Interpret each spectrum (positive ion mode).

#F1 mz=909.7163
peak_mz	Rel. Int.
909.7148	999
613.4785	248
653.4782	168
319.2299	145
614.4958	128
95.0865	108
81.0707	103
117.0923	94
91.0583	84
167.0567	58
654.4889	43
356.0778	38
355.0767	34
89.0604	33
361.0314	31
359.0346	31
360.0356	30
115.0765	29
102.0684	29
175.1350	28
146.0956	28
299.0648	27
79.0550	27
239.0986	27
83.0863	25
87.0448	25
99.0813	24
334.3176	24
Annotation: Ion formula probably C57H97O8+. This scan alone may not settle the call. Retention time: 414 s.

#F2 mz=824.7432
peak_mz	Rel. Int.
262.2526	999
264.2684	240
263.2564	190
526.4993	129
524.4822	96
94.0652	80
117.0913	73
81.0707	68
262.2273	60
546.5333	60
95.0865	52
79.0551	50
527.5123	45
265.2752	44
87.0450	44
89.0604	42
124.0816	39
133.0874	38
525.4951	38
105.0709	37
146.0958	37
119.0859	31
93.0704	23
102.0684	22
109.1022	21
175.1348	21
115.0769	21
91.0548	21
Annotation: Fragments with one fitting formula: 117.0913 C6H13O2+, 95.0865 C7H11+, 94.0652 C6H8N+, 81.0707 C6H9+. No confident formula. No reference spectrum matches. Retention time: 357 s.

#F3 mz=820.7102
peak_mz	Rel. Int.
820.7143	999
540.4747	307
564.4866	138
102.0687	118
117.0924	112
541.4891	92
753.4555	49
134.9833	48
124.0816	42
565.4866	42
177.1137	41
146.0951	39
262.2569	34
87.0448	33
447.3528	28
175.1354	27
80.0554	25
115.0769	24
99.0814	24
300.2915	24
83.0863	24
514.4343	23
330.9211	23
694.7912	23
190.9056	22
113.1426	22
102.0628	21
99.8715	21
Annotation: Fragments with one fitting formula: 99.0814 C6H11O+, 87.0448 C4H7O2+, 83.0863 C6H11+. No confident formula. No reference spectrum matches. Retention time: 406 s.

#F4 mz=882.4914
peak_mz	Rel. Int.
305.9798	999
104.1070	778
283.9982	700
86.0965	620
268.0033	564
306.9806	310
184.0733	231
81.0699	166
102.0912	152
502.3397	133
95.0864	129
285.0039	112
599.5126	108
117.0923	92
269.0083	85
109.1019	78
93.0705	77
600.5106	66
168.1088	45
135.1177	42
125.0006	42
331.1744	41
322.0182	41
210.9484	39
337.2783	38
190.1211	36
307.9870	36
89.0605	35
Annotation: Fragments with one fitting formula: 109.1019 C8H13+, 104.1070 C5H14NO+, 95.0864 C7H11+, 93.0705 C7H9+, 86.0965 C5H12N+, 81.0699 C6H9+. Often a marker: 104.1070 (choline); isomers are possible. No confident formula. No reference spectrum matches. Retention time: 341 s.

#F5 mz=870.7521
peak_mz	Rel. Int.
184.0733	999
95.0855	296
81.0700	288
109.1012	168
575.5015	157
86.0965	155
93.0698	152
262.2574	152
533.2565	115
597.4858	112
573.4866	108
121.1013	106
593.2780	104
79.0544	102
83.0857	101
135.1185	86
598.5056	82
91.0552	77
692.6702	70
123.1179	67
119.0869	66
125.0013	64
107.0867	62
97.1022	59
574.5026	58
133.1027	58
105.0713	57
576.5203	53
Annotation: Fragments with one fitting formula: 123.1179 C9H15+, 121.1013 C9H13+, 109.1012 C8H13+, 97.1022 C7H13+, 95.0855 C7H11+, 93.0698 C7H9+, 91.0552 C7H7+, 86.0965 C5H12N+, 83.0857 C6H11+, 81.0700 C6H9+, 79.0544 C6H7+. No confident formula. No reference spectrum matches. Retention time: 358 s.

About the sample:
Sample origin: Zea mays with Bacillus subtilis
Mass spectrometer: Q-Exactive
Study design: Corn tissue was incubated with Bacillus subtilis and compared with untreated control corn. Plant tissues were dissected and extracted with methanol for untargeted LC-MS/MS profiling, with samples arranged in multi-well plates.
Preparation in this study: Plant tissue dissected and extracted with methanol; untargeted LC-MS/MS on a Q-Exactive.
Extract: methanol
Treatment: Bacillus subtilis inoculation
Material: corn plant tissue
Dataset: Corn-Bacillus Interaction V
Accession: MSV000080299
